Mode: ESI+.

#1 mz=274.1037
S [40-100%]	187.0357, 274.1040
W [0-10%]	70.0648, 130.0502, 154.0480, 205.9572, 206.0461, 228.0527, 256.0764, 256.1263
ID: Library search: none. Tentative formulas, best first: C10H16N3O6+ (score 0.14, explains 57%). Fragments with one fitting formula: 70.0648 C4H8N+. RT 0.4 min.

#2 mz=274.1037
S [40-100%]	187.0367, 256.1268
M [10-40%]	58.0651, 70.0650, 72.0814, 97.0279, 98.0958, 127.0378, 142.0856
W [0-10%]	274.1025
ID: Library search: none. No confident formula. Fragments with one fitting formula: 98.0958 C6H12N+, 72.0814 C4H10N+, 70.0650 C4H8N+, 58.0651 C3H8N+. Often a marker: 70.0650 (proline immonium); isomers are possible. RT 0.4 min.

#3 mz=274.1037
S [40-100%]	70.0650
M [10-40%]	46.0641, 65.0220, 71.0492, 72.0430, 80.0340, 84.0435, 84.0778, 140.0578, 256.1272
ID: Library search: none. Tentative formulas, best first: C10H16N3O6+ (score 0.28, explains 78%); C8H21NO7P+ (score 0.09, explains 82%). Fragments with one fitting formula: 72.0430 C3H6NO+, 70.0650 C4H8N+, 46.0641 C2H8N+. Often a marker: 70.0650 (proline immonium); isomers are possible. RT 0.4 min.

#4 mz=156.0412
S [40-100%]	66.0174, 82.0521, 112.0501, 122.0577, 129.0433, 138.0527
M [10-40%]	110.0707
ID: Composition C5H6N3O3+; not identified further. This scan alone may not settle the call. Much of the strong signal is not assigned to this ion. RT 0.4 min.

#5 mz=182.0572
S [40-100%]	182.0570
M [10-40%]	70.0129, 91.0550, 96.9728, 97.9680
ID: Composition C10H9NNaO+; not identified further. This ion alone may not settle the call. RT 0.4 min.

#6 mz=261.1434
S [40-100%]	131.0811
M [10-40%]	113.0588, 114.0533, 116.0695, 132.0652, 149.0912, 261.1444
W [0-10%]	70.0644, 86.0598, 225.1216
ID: [M+H]+ of C11H20N2O5, probably CC(=CC(=O)N(O)CCCC(N)C(=O)O)CCO. Class: Carboxylic acids and derivatives. RT 0.4 min.
Annotated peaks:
86.0598: C4H8NO+
113.0588: C6H9O2+ (*C(=O)C=C(C)CCO)
114.0533: C5H8NO2+
116.0695: C5H10NO2+ (*CCCC(N)C(=O)O)
131.0811: C5H11N2O2+
132.0652: C5H10NO3+
149.0912: C5H13N2O3+ (*N(O)CCCC(N)C(=O)O)
261.1444: C11H21N2O5+ precursor
Structure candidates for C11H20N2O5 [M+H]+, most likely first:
CC(=CC(=O)N(O)CCCC(N)C(=O)O)CCO, p=0.76
other, p=0.24

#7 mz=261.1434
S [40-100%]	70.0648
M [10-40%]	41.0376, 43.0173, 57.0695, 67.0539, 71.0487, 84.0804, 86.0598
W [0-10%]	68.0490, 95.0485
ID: [M+H]+ of C11H20N2O5; best candidate, uncertain: CC(=CC(=O)N(O)CCCC(N)C(=O)O)CCO. Class: Carboxylic acids and derivatives. RT 0.4 min.
Annotated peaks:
41.0376: C3H5+
43.0173: C2H3O+
57.0695: C4H9+
67.0539: C5H7+
68.0490: C4H6N+
70.0648: C4H8N+
71.0487: C4H7O+
84.0804: C5H10N+
86.0598: C4H8NO+
95.0485: C6H7O+
Structure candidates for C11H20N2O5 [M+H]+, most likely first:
CC(=CC(=O)N(O)CCCC(N)C(=O)O)CCO, p=0.67
other, p=0.33

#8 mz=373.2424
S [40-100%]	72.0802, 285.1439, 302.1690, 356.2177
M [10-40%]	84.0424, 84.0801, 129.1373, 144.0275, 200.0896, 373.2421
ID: Likely formula C17H32N4O5 ([M+H]+, ion C17H33N4O5+). Class: Carboxylic acids and derivatives. This scan alone may not settle the call. RT 0.4 min.
Annotated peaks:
72.0802: C4H10N+
84.0801: C5H10N+
129.1373: C7H17N2+
285.1439: C13H21N2O5+ (loss of C4H12N2)
302.1690: C13H24N3O5+ (loss of C4H9N)
356.2177: C17H30N3O5+ (loss of NH3)
373.2421: C17H33N4O5+ precursor
Structure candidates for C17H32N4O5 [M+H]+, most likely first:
Kojistatin A, CCC(C)C(NC(=O)C1OC1C(=O)O)C(=O)NCCCCNCCCN, p=0.15
CC(C)CC(NC(=O)C1OC1C(=O)O)C(=O)N(CCCN)CCCCN, p=0.08
CCC(C)C(NC(=O)C1OC1C(=O)O)C(=O)NCCCNCCCCN (in silico), p=0.05
other, p=0.72

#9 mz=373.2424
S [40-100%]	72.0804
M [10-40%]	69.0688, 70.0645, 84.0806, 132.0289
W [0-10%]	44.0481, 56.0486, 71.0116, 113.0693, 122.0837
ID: Best ion formula, uncertain: C17H33N4O5+. This scan alone may not settle the call. RT 0.4 min.
Annotated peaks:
44.0481: C2H6N+
56.0486: C3H6N+
69.0688: C5H9+
70.0645: C4H8N+
71.0116: C3H3O2+
72.0804: C4H10N+
84.0806: C5H10N+
113.0693: C5H9N2O+
132.0289: C4H6NO4+

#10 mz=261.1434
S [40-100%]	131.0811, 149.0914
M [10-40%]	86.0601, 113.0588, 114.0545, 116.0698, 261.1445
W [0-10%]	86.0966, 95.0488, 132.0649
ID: [M+H]+ of C11H20N2O5, probably CC(=CC(=O)N(O)CCCC(N)C(=O)O)CCO. Class: Carboxylic acids and derivatives. RT 0.4 min.
Annotated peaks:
86.0601: C4H8NO+
86.0966: C5H12N+
113.0588: C6H9O2+ (*C(=O)C=C(C)CCO)
114.0545: C5H8NO2+
116.0698: C5H10NO2+ (*CCCC(N)C(=O)O)
131.0811: C5H11N2O2+
132.0649: C5H10NO3+
149.0914: C5H13N2O3+ (*N(O)CCCC(N)C(=O)O)
261.1445: C11H21N2O5+ precursor
Structure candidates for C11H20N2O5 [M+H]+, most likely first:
CC(=CC(=O)N(O)CCCC(N)C(=O)O)CCO, p=0.76
other, p=0.24

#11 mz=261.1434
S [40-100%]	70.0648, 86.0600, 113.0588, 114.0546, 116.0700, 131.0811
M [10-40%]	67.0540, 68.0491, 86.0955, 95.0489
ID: [M+H]+ of C11H20N2O5, probably CC(=CC(=O)N(O)CCCC(N)C(=O)O)CCO. Class: Carboxylic acids and derivatives. RT 0.4 min.
Annotated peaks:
67.0540: C5H7+
68.0491: C4H6N+
70.0648: C4H8N+
86.0600: C4H8NO+
86.0955: C5H12N+
95.0489: C6H7O+
113.0588: C6H9O2+ (*C(=O)C=C(C)CCO)
114.0546: C5H8NO2+
116.0700: C5H10NO2+ (*CCCC(N)C(=O)O)
131.0811: C5H11N2O2+
Structure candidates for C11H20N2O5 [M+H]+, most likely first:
CC(=CC(=O)N(O)CCCC(N)C(=O)O)CCO, p=0.77
other, p=0.23

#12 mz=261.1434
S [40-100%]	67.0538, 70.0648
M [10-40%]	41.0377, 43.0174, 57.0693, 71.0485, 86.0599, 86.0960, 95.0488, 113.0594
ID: Best ion formula, uncertain: C11H21N2O5+. This ion alone may not settle the call. RT 0.4 min.
Annotated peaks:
41.0377: C3H5+
43.0174: C2H3O+
57.0693: C4H9+
67.0538: C5H7+
70.0648: C4H8N+
71.0485: C4H7O+
86.0599: C4H8NO+
86.0960: C5H12N+
95.0488: C6H7O+
113.0594: C6H9O2+

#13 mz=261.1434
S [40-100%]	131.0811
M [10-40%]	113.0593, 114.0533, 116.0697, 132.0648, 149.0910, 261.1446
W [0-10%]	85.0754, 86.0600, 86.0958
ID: [M+H]+ of C11H20N2O5, probably CC(=CC(=O)N(O)CCCC(N)C(=O)O)CCO. Class: Carboxylic acids and derivatives. RT 0.5 min.
Annotated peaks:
85.0754: C4H9N2+
86.0600: C4H8NO+
86.0958: C5H12N+
113.0593: C6H9O2+ (*C(=O)C=C(C)CCO)
114.0533: C5H8NO2+
116.0697: C5H10NO2+ (*CCCC(N)C(=O)O)
131.0811: C5H11N2O2+
132.0648: C5H10NO3+
149.0910: C5H13N2O3+ (*N(O)CCCC(N)C(=O)O)
261.1446: C11H21N2O5+ precursor
Structure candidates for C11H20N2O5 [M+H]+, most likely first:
CC(=CC(=O)N(O)CCCC(N)C(=O)O)CCO, p=0.76
other, p=0.24

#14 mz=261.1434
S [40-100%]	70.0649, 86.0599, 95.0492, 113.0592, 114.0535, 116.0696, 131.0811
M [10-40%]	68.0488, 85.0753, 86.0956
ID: [M+H]+ of C11H20N2O5, probably CC(=CC(=O)N(O)CCCC(N)C(=O)O)CCO. Class: Carboxylic acids and derivatives. RT 0.5 min.
Annotated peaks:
68.0488: C4H6N+
70.0649: C4H8N+
85.0753: C4H9N2+
86.0599: C4H8NO+
86.0956: C5H12N+
95.0492: C6H7O+
113.0592: C6H9O2+ (*C(=O)C=C(C)CCO)
114.0535: C5H8NO2+
116.0696: C5H10NO2+ (*CCCC(N)C(=O)O)
131.0811: C5H11N2O2+
Structure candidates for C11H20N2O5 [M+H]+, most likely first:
CC(=CC(=O)N(O)CCCC(N)C(=O)O)CCO, p=0.76
other, p=0.24

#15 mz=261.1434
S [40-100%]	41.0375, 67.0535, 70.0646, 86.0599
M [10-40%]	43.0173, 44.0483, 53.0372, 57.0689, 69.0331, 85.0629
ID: [M+H]+ of C11H20N2O5; best candidate, uncertain: CC(=CC(=O)N(O)CCCC(N)C(=O)O)CCO. Class: Carboxylic acids and derivatives. RT 0.5 min.
Annotated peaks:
41.0375: C3H5+
43.0173: C2H3O+
44.0483: C2H6N+
53.0372: C4H5+
57.0689: C4H9+
67.0535: C5H7+
69.0331: C4H5O+
70.0646: C4H8N+
85.0629: C5H9O+
86.0599: C4H8NO+
Structure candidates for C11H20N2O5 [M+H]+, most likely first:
CC(=CC(=O)N(O)CCCC(N)C(=O)O)CCO, p=0.65
other, p=0.35

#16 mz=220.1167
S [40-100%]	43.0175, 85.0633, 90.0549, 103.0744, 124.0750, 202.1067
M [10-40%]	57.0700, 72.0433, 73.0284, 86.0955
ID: [M+H]+ of C9H17NO5, probably pantothenic acid, CC(C)(CO)C(O)C(=O)NCCC(=O)O. RT 0.5 min.
Annotated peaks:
43.0175: C2H3O+
57.0700: C4H9+
72.0433: C3H6NO+
73.0284: C3H5O2+
85.0633: C5H9O+
86.0955: C5H12N+
90.0549: C3H8NO2+
103.0744: C5H11O2+ (*C(O)C(C)(C)CO)
124.0750: C7H10NO+ (loss of C2H8O4)
202.1067: C9H16NO4+ (loss of H2O)
Structure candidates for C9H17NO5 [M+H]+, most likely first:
pantothenic acid, CC(C)(CO)C(O)C(=O)NCCC(=O)O, p=0.80
3-[(2,4-dihydroxy-4-methylpentanoyl)amino]propanoic acid, CC(C)(O)CC(O)C(=O)NCCC(=O)O, p=0.04
other, p=0.16

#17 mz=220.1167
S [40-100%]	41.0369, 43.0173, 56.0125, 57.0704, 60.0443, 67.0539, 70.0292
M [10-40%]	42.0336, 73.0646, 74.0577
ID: [M+H]+ of C9H17NO5, probably pantothenic acid, CC(C)(CO)C(O)C(=O)NCCC(=O)O. This scan alone may not settle the call. RT 0.5 min.
Annotated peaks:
41.0369: C3H5+
42.0336: C2H4N+
43.0173: C2H3O+
56.0125: C2H2NO+
57.0704: C4H9+
60.0443: C2H6NO+
67.0539: C5H7+
70.0292: C3H4NO+
73.0646: C4H9O+ (*C(C)(C)CO)
Structure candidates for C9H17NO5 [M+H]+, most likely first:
pantothenic acid, CC(C)(CO)C(O)C(=O)NCCC(=O)O, p=0.80
3-[(3,5-dihydroxy-3-methylpentanoyl)amino]propanoic acid, CC(O)(CCO)CC(=O)NCCC(=O)O, p=0.03
other, p=0.17

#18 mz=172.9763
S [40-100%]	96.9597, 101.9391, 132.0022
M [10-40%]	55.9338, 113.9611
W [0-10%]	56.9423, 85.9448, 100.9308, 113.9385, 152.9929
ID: Reads as inorganic or metal-containing ion. RT 0.5 min.

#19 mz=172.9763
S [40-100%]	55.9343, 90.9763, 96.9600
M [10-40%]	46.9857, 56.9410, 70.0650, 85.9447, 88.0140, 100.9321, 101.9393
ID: Reads as inorganic or metal-containing ion. RT 0.5 min.

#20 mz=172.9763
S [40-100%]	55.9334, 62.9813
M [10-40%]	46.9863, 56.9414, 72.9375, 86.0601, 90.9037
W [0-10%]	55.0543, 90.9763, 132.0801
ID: Reads as inorganic or metal-containing ion. RT 0.5 min.

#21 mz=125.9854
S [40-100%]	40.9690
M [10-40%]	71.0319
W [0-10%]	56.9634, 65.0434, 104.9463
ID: Reads as inorganic or metal-containing ion. This scan alone may not settle the call. RT 0.5 min.

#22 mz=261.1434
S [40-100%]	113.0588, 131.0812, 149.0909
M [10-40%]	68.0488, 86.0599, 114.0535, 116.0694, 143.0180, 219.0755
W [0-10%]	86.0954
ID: [M+H]+ of C11H20N2O5; best candidate, uncertain: CC(=CC(=O)N(O)CCCC(N)C(=O)O)CCO. Class: Carboxylic acids and derivatives. RT 0.5 min.
Annotated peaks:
68.0488: C4H6N+
86.0599: C4H8NO+
86.0954: C5H12N+
113.0588: C6H9O2+
114.0535: C5H8NO2+
116.0694: C5H10NO2+
131.0812: C5H11N2O2+
149.0909: C5H13N2O3+
Structure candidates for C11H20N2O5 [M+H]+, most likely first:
CC(=CC(=O)N(O)CCCC(N)C(=O)O)CCO, p=0.59
other, p=0.41

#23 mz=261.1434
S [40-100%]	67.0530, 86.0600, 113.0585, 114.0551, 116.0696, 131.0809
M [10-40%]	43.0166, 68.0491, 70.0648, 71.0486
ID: [M+H]+ of C11H20N2O5, probably CC(=CC(=O)N(O)CCCC(N)C(=O)O)CCO. Class: Carboxylic acids and derivatives. RT 0.5 min.
Annotated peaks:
43.0166: C2H3O+
67.0530: C5H7+
68.0491: C4H6N+
70.0648: C4H8N+
71.0486: C4H7O+
86.0600: C4H8NO+
113.0585: C6H9O2+ (*C(=O)C=C(C)CCO)
114.0551: C5H8NO2+
116.0696: C5H10NO2+ (*CCCC(N)C(=O)O)
131.0809: C5H11N2O2+
Structure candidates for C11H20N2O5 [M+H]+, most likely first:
CC(=CC(=O)N(O)CCCC(N)C(=O)O)CCO, p=0.75
other, p=0.25

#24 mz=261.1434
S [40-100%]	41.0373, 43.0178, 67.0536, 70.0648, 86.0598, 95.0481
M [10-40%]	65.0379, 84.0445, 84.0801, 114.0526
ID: [M+H]+ of C11H20N2O5; best candidate, uncertain: CC(=CC(=O)N(O)CCCC(N)C(=O)O)CCO. Class: Carboxylic acids and derivatives. RT 0.5 min.
Annotated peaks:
41.0373: C3H5+
43.0178: C2H3O+
65.0379: C5H5+
67.0536: C5H7+
70.0648: C4H8N+
84.0445: C4H6NO+
84.0801: C5H10N+
86.0598: C4H8NO+
95.0481: C6H7O+
Structure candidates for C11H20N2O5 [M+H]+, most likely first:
CC(=CC(=O)N(O)CCCC(N)C(=O)O)CCO, p=0.64
other, p=0.36

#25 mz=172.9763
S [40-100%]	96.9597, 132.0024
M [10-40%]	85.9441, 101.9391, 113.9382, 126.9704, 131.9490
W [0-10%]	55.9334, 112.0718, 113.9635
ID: Reads as inorganic or metal-containing ion. RT 0.5 min.

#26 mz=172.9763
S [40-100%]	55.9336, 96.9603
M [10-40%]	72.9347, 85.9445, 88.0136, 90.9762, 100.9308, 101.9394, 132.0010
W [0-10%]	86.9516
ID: Reads as inorganic or metal-containing ion. RT 0.5 min.

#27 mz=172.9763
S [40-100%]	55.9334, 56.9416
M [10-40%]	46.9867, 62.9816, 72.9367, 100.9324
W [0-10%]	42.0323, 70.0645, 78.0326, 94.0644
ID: Reads as inorganic or metal-containing ion. RT 0.5 min.

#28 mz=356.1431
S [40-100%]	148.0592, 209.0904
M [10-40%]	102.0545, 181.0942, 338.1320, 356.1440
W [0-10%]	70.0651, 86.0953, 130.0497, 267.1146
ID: Likely formula C15H21N3O7 ([M+H]+, ion C15H22N3O7+). RT 0.5 min.
Annotated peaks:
70.0651: C4H8N+
86.0953: C5H12N+
102.0545: C4H8NO2+
130.0497: C5H8NO3+
148.0592: C5H10NO4+
209.0904: C10H13N2O3+
338.1320: C15H20N3O6+ (loss of H2O)
356.1440: C15H22N3O7+ precursor
Structure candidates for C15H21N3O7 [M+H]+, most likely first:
O=C(O)CCC(NC(=O)C1CCCN1C(=O)C1CCC(=O)N1)C(=O)O (in silico), p=0.12
other, p=0.88

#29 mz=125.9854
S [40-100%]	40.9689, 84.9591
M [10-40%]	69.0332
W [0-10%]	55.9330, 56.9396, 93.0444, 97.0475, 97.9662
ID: Reads as inorganic or metal-containing ion. RT 0.5 min.

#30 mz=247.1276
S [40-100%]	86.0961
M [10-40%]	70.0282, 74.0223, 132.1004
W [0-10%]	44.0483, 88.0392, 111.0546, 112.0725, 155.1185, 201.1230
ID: Likely formula C10H18N2O5 ([M+H]+, ion C10H19N2O5+). This scan alone may not settle the call. RT 0.6 min.
Annotated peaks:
44.0483: C2H6N+
70.0282: C3H4NO+
74.0223: C2H4NO2+
86.0961: C5H12N+
88.0392: C3H6NO2+
111.0546: C5H7N2O+
132.1004: C6H14NO2+
155.1185: C8H15N2O+ (loss of C2H4O4)
201.1230: C9H17N2O3+ (loss of CH2O2)
Structure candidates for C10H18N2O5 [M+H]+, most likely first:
beta-Aspartylleucine, CC(C)CC(NC(=O)CC(N)C(=O)O)C(=O)O, p=0.38
Asp-Ile, CCC(C)C(NC(=O)C(N)CC(=O)O)C(=O)O, p=0.03
other, p=0.59

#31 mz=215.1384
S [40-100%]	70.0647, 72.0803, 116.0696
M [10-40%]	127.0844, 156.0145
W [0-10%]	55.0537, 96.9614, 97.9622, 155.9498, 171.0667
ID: Likely Valylproline, CC(C)C(N)C(=O)N1CCCC1C(=O)O or a close isomer (C10H18N2O3, [M+H]+). Class: Carboxylic acids and derivatives. RT 0.6 min.
Annotated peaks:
55.0537: C4H7+
70.0647: C4H8N+
72.0803: C4H10N+
116.0696: C5H10NO2+ (loss of C5H9NO)
127.0844: C6H11N2O+ (loss of C4H8O2)
Structure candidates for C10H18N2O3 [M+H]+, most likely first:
Valylproline, CC(C)C(N)C(=O)N1CCCC1C(=O)O, p=0.73
other, p=0.27

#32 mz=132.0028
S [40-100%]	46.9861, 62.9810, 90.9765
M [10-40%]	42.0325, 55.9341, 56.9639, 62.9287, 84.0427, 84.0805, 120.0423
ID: Reads as inorganic or metal-containing ion. RT 0.6 min.

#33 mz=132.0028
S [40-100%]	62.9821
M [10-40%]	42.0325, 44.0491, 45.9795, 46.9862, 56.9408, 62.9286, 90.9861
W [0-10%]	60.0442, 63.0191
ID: Reads as inorganic or metal-containing ion. RT 0.6 min.

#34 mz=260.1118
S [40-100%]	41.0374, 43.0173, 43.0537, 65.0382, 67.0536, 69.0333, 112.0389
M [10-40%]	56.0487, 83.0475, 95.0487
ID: Best ion formula, uncertain: C11H18NO6+. RT 0.6 min.
Annotated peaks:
41.0374: C3H5+
43.0173: C2H3O+
43.0537: C3H7+
56.0487: C3H6N+
65.0382: C5H5+
67.0536: C5H7+
69.0333: C4H5O+
83.0475: C5H7O+
95.0487: C6H7O+
112.0389: C5H6NO2+

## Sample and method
Organism or sample type: Penicillium atrosanguineum
Acquired on: 6545 Q-TOF LC/MS
Extract: methanol 1:1
Medium: PDB MP
Strain: 34669
Genotype: wild type
Time: 11 days
Project: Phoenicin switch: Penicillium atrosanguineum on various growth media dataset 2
